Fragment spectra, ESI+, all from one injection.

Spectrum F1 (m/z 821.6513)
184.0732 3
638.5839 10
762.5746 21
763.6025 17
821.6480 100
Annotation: Probably SM 41:2;O2, C46H91N2O6P, as [M+Na]+. RT 7.8 min.
Fragment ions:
- 762.5746 = C43H82NNaO6P+ (loss of C3H9N)
- 763.6025 = C44H85NaO6P+ (loss of C2H6N2)
- 821.6480 = precursor

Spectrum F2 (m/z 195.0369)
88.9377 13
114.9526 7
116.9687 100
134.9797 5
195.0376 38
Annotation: Likely inorganic or metal-containing ion. RT 7.9 min.

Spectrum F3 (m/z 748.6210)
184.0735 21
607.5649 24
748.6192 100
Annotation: Probably PC O-34:0, C42H86NO7P, as [M+H]+. A better scan would help confirm this. RT 7.9 min.
Fragment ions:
- 184.0735 = C5H15NO4P+
- 607.5649 = C39H75O4+
- 748.6192 = precursor

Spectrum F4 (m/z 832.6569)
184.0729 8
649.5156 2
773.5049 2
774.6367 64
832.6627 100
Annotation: Probably HexCer 42:2;O2, C48H91NO8, as [M+Na]+. Another ion of the same compound would help confirm this. RT 8.0 min.

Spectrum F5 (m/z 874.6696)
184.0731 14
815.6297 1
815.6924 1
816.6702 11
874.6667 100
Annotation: C52H93NO7P+; most likely C52H92NO7P as [M+H]+. No structure assigned. A better scan would help confirm this. RT 8.0 min.
Fragment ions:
- 184.0731 = C5H15NO4P+
- 815.6297 = C50H88O6P+ (loss of C2H5NO)
- 874.6667 = precursor

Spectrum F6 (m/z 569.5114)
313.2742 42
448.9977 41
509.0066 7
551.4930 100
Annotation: The ion is C35H69O5+. A better scan would help confirm this. RT 8.0 min.

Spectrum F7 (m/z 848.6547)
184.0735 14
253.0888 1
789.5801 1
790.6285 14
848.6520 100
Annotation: C50H91NO7P+; most likely C50H90NO7P as [M+H]+. No structure assigned. RT 8.0 min.
Fragment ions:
- 184.0735 = C5H15NO4P+
- 789.5801 = C47H82O7P+ (loss of C3H9N)
- 790.6285 = C48H87O6P+•
- 848.6520 = precursor

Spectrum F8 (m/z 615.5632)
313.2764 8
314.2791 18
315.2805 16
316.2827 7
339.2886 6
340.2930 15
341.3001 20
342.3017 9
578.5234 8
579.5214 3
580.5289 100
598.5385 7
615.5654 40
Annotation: Precursor loses H2O + NH3 to 580.5289. Candidate ion formulas, none certain: C36H75N2O5+, score 0.45. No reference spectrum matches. RT 8.1 min.

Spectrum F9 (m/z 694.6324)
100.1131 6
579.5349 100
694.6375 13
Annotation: Ion formula probably C43H84NO5+. RT 8.1 min.
Fragment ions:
- 100.1131 = C6H14N+
- 579.5349 = C37H71O4+
- 694.6375 = precursor

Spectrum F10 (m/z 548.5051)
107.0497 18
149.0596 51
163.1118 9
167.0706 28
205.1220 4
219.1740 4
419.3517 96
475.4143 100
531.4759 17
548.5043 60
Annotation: [M+NH4]+ of C35H62O3; probably Irganox 1076, CCCCCCCCCCCCCCCCCCOC(=O)CCc1cc(C(C)(C)C)c(O)c(C(C)(C)C)c1 or a near isomer. Class: Fatty Acyls. RT 8.2 min.
Ranked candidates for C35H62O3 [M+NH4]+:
- Irganox 1076, CCCCCCCCCCCCCCCCCCOC(=O)CCc1cc(C(C)(C)C)c(O)c(C(C)(C)C)c1 (77%)
- octadecyl 3-(2,3-ditert-butyl-4-hydroxyphenyl)propanoate, CCCCCCCCCCCCCCCCCCOC(=O)CCc1ccc(O)c(C(C)(C)C)c1C(C)(C)C (3%)
- none of these (20%)
Fragment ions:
- 107.0497 = C7H7O+
- 149.0596 = C9H9O2+
- 163.1118 = C11H15O+
- 167.0706 = C9H11O3+
- 205.1220 = C13H17O2+
- 219.1740 = C15H23O+
- 419.3517 = C27H47O3+
- 475.4143 = C31H55O3+ (loss of C4H11N)
- 531.4759 = C35H63O3+ (loss of NH3)
- 548.5043 = precursor

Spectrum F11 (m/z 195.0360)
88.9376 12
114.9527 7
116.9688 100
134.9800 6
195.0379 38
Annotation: Likely inorganic or metal-containing ion. RT 8.2 min.

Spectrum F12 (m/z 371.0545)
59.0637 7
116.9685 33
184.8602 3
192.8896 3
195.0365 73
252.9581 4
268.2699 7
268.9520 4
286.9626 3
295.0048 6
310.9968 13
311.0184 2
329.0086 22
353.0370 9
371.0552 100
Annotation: Likely metal adduct ion. RT 8.2 min.

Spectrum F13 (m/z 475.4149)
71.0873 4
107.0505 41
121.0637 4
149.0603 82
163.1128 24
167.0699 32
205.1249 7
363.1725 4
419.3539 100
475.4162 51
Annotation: [M+H]+ of C31H54O3; a weak lead is octadecyl 3-(3-tert-butyl-4-hydroxyphenyl)propanoate, CCCCCCCCCCCCCCCCCCOC(=O)CCc1ccc(O)c(C(C)(C)C)c1 or something close to it. Class: Fatty Acyls. RT 8.2 min.
Ranked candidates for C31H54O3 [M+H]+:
- octadecyl 3-(3-tert-butyl-4-hydroxyphenyl)propanoate, CCCCCCCCCCCCCCCCCCOC(=O)CCc1ccc(O)c(C(C)(C)C)c1 (58%)
- tetradecyl 3-(3,5-ditert-butyl-4-hydroxyphenyl)propanoate, CCCCCCCCCCCCCCOC(=O)CCc1cc(C(C)(C)C)c(O)c(C(C)(C)C)c1 (6%)
- octadecan-2-yl 3-(3-tert-butyl-4-hydroxyphenyl)propanoate, CCCCCCCCCCCCCCCCC(C)OC(=O)CCc1ccc(O)c(C(C)(C)C)c1 (4%)
- octadecyl 3-(2-tert-butyl-4-hydroxyphenyl)propanoate, CCCCCCCCCCCCCCCCCCOC(=O)CCc1ccc(O)cc1C(C)(C)C (4%)
- none of these (28%)
Fragment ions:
- 107.0505 = C7H7O+
- 149.0603 = C9H9O2+
- 163.1128 = C11H15O+
- 167.0699 = C9H11O3+
- 419.3539 = C27H47O3+ (loss of C4H8)
- 475.4162 = precursor

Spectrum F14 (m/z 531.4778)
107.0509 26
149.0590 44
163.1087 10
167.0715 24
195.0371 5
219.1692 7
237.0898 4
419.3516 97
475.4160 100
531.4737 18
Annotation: [M+H]+ of C35H62O3; probably Irganox 1076, CCCCCCCCCCCCCCCCCCOC(=O)CCc1cc(C(C)(C)C)c(O)c(C(C)(C)C)c1 or a near isomer. Class: Fatty Acyls. RT 8.2 min.
Ranked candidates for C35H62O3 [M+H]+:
- Irganox 1076, CCCCCCCCCCCCCCCCCCOC(=O)CCc1cc(C(C)(C)C)c(O)c(C(C)(C)C)c1 (77%)
- none of these (23%)
Fragment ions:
- 149.0590 = C9H9O2+
- 167.0715 = C9H11O3+
- 419.3516 = C27H47O3+
- 475.4160 = C31H55O3+ (loss of C4H8)
- 531.4737 = precursor

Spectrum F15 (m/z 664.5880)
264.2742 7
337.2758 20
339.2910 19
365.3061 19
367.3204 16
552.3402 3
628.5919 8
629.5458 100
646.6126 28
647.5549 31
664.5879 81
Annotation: The ion is C41H78NO5+. A better scan would help confirm this. RT 8.3 min.

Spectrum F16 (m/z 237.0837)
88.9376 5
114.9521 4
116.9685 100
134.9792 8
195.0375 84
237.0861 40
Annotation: Reads as calcium adduct ion (CaC8H21O3S+). RT 8.3 min.

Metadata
Sample origin: Homo sapiens
Method: positive mode QTOF
Clinical group: healthy control
Material: fasted plasma
Data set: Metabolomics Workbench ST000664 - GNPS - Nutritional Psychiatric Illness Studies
Tags: Metabolomics Workbench, ST000664, MS analysis
